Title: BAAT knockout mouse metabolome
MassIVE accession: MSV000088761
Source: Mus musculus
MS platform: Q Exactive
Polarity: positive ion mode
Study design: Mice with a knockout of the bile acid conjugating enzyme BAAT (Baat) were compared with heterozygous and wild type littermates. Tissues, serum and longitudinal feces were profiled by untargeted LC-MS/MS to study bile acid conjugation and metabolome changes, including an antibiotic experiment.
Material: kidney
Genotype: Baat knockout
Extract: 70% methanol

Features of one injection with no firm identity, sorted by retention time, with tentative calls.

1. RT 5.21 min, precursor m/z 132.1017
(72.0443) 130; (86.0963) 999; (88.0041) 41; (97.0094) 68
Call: Tentatively Leucine, CC(C)CC(N)C(=O)O or a related isomer (C6H13NO2, [M+H]+). Likely class: Carboxylic acids and derivatives.
Fragment ions: m/z 86.0963 C5H12N+ loss of CH2O2; m/z 72.0443 C3H6NO+ loss of C3H8O
Ranked candidates for C6H13NO2 [M+H]+: Leucine, CC(C)CC(N)C(=O)O 68%; Isoleucine, CCC(C)C(N)C(=O)O 4%; not listed 28%

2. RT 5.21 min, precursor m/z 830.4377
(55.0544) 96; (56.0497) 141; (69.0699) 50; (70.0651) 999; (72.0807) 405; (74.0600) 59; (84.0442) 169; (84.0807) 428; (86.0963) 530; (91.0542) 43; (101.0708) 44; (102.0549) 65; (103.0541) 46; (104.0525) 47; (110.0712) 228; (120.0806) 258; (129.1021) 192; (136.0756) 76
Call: Small ions: 136.0756 C8H10NO+, 129.1021 C6H13N2O+, 120.0806 C8H10N+, 110.0712 C5H8N3+, 102.0549 C4H8NO2+, 86.0963 C5H12N+, 84.0807 C5H10N+, 84.0442 C4H6NO+, 74.0600 C3H8NO+, 72.0807 C4H10N+, 70.0651 C4H8N+, 69.0699 C5H9+, 56.0497 C3H6N+, 55.0544 C4H7+.

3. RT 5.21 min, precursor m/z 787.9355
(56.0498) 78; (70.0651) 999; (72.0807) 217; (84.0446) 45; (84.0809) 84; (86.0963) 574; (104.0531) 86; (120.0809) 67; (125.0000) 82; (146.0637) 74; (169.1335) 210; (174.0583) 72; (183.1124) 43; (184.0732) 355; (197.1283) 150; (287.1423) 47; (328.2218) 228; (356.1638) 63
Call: Small ions: 169.1335 C9H17N2O+, 120.0809 C8H10N+, 86.0963 C5H12N+, 84.0809 C5H10N+, 72.0807 C4H10N+, 70.0651 C4H8N+, 56.0498 C3H6N+.

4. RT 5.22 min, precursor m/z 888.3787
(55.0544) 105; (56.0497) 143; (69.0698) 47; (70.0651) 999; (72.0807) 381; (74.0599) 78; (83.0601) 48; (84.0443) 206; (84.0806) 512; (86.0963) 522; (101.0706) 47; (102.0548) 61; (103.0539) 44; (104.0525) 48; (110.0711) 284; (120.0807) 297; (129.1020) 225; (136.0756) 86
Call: Small ions: 136.0756 C8H10NO+, 129.1020 C6H13N2O+, 120.0807 C8H10N+, 110.0711 C5H8N3+, 102.0548 C4H8NO2+, 86.0963 C5H12N+, 84.0806 C5H10N+, 84.0443 C4H6NO+, 74.0599 C3H8NO+, 72.0807 C4H10N+, 70.0651 C4H8N+, 56.0497 C3H6N+, 55.0544 C4H7+.

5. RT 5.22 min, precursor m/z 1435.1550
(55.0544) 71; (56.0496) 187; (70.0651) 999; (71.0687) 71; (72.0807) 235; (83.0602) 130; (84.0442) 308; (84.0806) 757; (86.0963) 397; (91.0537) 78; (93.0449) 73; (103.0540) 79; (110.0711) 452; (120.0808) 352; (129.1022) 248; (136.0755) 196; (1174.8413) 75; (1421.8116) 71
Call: Small ions: 136.0755 C8H10NO+, 129.1022 C6H13N2O+, 120.0808 C8H10N+, 110.0711 C5H8N3+, 103.0540 C8H7+, 93.0449 C5H5N2+, 91.0537 C7H7+, 86.0963 C5H12N+, 84.0806 C5H10N+, 84.0442 C4H6NO+, 83.0602 C4H7N2+, 72.0807 C4H10N+, 70.0651 C4H8N+, 56.0496 C3H6N+, 55.0544 C4H7+.

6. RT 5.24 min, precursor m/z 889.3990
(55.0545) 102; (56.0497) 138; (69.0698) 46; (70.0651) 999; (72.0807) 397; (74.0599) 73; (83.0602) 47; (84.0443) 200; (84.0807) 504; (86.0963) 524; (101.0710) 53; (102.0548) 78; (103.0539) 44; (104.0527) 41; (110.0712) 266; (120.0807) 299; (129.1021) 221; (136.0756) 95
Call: Small ions: 136.0756 C8H10NO+, 129.1021 C6H13N2O+, 120.0807 C8H10N+, 110.0712 C5H8N3+, 102.0548 C4H8NO2+, 101.0710 C4H9N2O+, 86.0963 C5H12N+, 84.0807 C5H10N+, 84.0443 C4H6NO+, 74.0599 C3H8NO+, 72.0807 C4H10N+, 70.0651 C4H8N+, 56.0497 C3H6N+, 55.0545 C4H7+.

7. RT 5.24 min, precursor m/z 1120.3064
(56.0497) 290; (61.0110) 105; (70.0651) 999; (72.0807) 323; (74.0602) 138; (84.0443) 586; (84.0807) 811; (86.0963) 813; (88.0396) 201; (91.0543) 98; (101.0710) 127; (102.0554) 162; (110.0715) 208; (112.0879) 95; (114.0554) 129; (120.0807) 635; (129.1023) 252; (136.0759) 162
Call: Small ions: 136.0759 C8H10NO+, 129.1023 C6H13N2O+, 120.0807 C8H10N+, 114.0554 C5H8NO2+, 102.0554 C4H8NO2+, 101.0710 C4H9N2O+, 91.0543 C7H7+, 88.0396 C3H6NO2+, 86.0963 C5H12N+, 84.0807 C5H10N+, 84.0443 C4H6NO+, 74.0602 C3H8NO+, 72.0807 C4H10N+, 70.0651 C4H8N+, 56.0497 C3H6N+.

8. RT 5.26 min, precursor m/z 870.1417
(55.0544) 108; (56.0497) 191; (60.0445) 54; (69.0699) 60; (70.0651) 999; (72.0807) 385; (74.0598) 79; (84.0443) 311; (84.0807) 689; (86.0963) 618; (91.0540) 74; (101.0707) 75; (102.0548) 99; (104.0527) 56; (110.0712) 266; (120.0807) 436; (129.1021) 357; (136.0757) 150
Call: Small ions: 136.0757 C8H10NO+, 129.1021 C6H13N2O+, 120.0807 C8H10N+, 110.0712 C5H8N3+, 102.0548 C4H8NO2+, 101.0707 C4H9N2O+, 91.0540 C7H7+, 86.0963 C5H12N+, 84.0807 C5H10N+, 84.0443 C4H6NO+, 74.0598 C3H8NO+, 72.0807 C4H10N+, 70.0651 C4H8N+, 69.0699 C5H9+, 60.0445 C2H6NO+, 56.0497 C3H6N+, 55.0544 C4H7+.

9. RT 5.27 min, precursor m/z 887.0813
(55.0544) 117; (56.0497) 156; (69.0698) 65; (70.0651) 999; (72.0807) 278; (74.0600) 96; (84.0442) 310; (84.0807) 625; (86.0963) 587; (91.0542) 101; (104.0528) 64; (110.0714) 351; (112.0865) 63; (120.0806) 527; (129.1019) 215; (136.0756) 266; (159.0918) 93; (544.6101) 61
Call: Small ions: 159.0918 C10H11N2+, 136.0756 C8H10NO+, 129.1019 C6H13N2O+, 120.0806 C8H10N+, 112.0865 C5H10N3+, 110.0714 C5H8N3+, 91.0542 C7H7+, 86.0963 C5H12N+, 84.0807 C5H10N+, 84.0442 C4H6NO+, 74.0600 C3H8NO+, 72.0807 C4H10N+, 70.0651 C4H8N+, 69.0698 C5H9+, 56.0497 C3H6N+, 55.0544 C4H7+.

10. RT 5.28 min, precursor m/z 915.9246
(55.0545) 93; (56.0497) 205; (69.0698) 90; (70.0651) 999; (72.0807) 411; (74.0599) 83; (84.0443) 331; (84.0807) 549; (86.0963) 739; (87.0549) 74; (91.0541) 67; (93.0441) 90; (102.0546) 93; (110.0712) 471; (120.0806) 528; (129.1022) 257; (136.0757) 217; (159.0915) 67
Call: Small ions: 159.0915 C10H11N2+, 136.0757 C8H10NO+, 129.1022 C6H13N2O+, 120.0806 C8H10N+, 110.0712 C5H8N3+, 102.0546 C4H8NO2+, 93.0441 C5H5N2+, 91.0541 C7H7+, 87.0549 C3H7N2O+, 86.0963 C5H12N+, 84.0807 C5H10N+, 84.0443 C4H6NO+, 74.0599 C3H8NO+, 72.0807 C4H10N+, 70.0651 C4H8N+, 69.0698 C5H9+, 56.0497 C3H6N+, 55.0545 C4H7+.

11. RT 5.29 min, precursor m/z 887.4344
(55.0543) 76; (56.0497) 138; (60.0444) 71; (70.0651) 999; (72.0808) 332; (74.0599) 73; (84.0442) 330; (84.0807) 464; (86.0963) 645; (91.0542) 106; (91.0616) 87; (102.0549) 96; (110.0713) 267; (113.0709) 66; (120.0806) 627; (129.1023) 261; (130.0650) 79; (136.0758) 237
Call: Small ions: 136.0758 C8H10NO+, 130.0650 C9H8N+, 129.1023 C6H13N2O+, 120.0806 C8H10N+, 113.0709 C5H9N2O+, 110.0713 C5H8N3+, 102.0549 C4H8NO2+, 91.0542 C7H7+, 86.0963 C5H12N+, 84.0807 C5H10N+, 84.0442 C4H6NO+, 74.0599 C3H8NO+, 72.0808 C4H10N+, 70.0651 C4H8N+, 60.0444 C2H6NO+, 56.0497 C3H6N+, 55.0543 C4H7+.

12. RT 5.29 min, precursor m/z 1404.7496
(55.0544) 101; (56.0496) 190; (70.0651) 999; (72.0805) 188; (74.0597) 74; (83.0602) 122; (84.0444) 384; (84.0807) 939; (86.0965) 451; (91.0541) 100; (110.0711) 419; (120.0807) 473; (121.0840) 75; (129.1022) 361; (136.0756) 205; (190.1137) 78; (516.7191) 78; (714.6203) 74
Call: Small ions: 136.0756 C8H10NO+, 129.1022 C6H13N2O+, 120.0807 C8H10N+, 110.0711 C5H8N3+, 91.0541 C7H7+, 86.0965 C5H12N+, 84.0807 C5H10N+, 84.0444 C4H6NO+, 83.0602 C4H7N2+, 74.0597 C3H8NO+, 72.0805 C4H10N+, 70.0651 C4H8N+, 56.0496 C3H6N+, 55.0544 C4H7+.

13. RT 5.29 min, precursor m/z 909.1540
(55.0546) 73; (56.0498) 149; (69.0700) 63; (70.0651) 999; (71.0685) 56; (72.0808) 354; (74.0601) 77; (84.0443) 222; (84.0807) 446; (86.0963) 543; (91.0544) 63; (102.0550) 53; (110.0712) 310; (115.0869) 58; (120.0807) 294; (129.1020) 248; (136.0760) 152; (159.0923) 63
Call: Small ions: 136.0760 C8H10NO+, 129.1020 C6H13N2O+, 120.0807 C8H10N+, 115.0869 C5H11N2O+, 110.0712 C5H8N3+, 102.0550 C4H8NO2+, 91.0544 C7H7+, 86.0963 C5H12N+, 84.0807 C5H10N+, 84.0443 C4H6NO+, 74.0601 C3H8NO+, 72.0808 C4H10N+, 70.0651 C4H8N+, 69.0700 C5H9+, 56.0498 C3H6N+, 55.0546 C4H7+.

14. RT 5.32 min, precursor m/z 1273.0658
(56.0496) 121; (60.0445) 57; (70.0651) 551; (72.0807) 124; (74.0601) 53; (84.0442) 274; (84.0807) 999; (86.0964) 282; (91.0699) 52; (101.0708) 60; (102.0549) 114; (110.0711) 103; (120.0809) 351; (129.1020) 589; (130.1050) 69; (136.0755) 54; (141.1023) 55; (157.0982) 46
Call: Small ions: 141.1023 C7H13N2O+, 136.0755 C8H10NO+, 129.1020 C6H13N2O+, 120.0809 C8H10N+, 110.0711 C5H8N3+, 102.0549 C4H8NO2+, 101.0708 C4H9N2O+, 86.0964 C5H12N+, 84.0807 C5H10N+, 84.0442 C4H6NO+, 74.0601 C3H8NO+, 72.0807 C4H10N+, 70.0651 C4H8N+, 60.0445 C2H6NO+, 56.0496 C3H6N+.

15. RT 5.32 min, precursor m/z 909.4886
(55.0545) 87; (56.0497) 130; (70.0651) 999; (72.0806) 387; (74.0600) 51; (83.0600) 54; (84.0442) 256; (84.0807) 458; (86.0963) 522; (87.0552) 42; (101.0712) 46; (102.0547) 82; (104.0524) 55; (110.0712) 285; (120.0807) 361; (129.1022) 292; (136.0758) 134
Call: Small ions: 136.0758 C8H10NO+, 129.1022 C6H13N2O+, 120.0807 C8H10N+, 110.0712 C5H8N3+, 102.0547 C4H8NO2+, 86.0963 C5H12N+, 84.0807 C5H10N+, 84.0442 C4H6NO+, 83.0600 C4H7N2+, 74.0600 C3H8NO+, 72.0806 C4H10N+, 70.0651 C4H8N+, 56.0497 C3H6N+, 55.0545 C4H7+.
